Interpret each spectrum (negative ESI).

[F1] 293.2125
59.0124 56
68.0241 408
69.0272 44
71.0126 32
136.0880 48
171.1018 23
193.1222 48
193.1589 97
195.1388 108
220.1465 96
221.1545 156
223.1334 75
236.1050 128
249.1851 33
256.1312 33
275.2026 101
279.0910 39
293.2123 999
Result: Mass differences fit H2O to 275.2026. Formula: undetermined. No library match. Energy setting: 27.5.

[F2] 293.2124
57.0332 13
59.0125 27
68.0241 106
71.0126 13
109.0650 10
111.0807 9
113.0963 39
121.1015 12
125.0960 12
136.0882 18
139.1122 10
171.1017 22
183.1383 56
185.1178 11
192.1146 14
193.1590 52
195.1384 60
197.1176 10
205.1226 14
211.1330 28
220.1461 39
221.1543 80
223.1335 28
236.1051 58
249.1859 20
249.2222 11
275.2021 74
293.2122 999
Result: Mass differences fit H2O to 275.2021, CO2 to 249.2222. Ion formula probably C18H29O3-. The call may need more than this one scan. Energy setting: 27.5.

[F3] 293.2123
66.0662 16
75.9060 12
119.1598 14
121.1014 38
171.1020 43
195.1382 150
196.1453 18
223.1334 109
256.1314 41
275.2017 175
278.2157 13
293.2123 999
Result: Mass differences fit H2O to 275.2017. Ion formula probably C18H29O3-. The call may need more than this one scan. Energy setting: 27.5.

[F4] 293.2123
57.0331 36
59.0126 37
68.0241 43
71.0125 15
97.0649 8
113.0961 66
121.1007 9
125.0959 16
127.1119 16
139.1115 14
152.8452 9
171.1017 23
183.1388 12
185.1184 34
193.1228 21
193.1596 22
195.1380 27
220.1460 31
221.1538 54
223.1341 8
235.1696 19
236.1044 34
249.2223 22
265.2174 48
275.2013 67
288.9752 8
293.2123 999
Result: Mass differences fit CO to 265.2174, CO2 to 249.2223. Assigned ions: 265.2174 C17H29O2-, 249.2223 C17H29O-, 193.1596 C13H21O-, 185.1184 C10H17O3-. Composition C18H29O3-; not identified further. Energy setting: 27.5.

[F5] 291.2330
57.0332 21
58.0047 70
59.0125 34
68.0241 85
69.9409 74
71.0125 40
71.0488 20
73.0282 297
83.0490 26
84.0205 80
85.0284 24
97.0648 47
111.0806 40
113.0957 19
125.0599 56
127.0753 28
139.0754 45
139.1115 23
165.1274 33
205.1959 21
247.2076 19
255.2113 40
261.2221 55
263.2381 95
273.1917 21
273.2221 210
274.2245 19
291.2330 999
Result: Mass differences fit H2O to 273.2221, CO to 263.2381, CH2O to 261.2221. Formula: undetermined. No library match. Energy setting: 27.5.

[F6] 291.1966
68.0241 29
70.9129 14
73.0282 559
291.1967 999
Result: Ion formula probably C18H27O3-. Energy setting: 27.5.

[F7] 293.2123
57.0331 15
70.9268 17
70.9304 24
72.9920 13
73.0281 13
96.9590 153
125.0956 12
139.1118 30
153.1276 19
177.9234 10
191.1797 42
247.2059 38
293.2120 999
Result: Ion formula probably C18H29O3-. Energy setting: 27.5.

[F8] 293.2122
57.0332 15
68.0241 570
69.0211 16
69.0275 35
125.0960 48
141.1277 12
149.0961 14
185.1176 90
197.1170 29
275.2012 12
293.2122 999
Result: Composition C18H29O3-; not identified further. Energy setting: 27.5.

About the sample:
Study organism: Cucurbita moschata
MS platform: Q Exactive
Dataset: Reference metabolome of Cucurbita moschata, several tissues, redundant spectra removed
